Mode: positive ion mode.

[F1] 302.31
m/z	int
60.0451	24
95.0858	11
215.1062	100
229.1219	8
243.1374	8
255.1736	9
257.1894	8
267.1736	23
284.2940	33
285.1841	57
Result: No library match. No confident formula. Fragments with one fitting formula: 95.0858 C7H11+. Retention time: 42.7 min.

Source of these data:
Organism or sample type: Aspergillus wentii
Acquired on: Q Exactive
Study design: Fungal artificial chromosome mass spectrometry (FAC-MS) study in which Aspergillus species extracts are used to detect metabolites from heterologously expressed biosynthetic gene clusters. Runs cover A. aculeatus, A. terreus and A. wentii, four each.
Title: FAC-MS A terreus
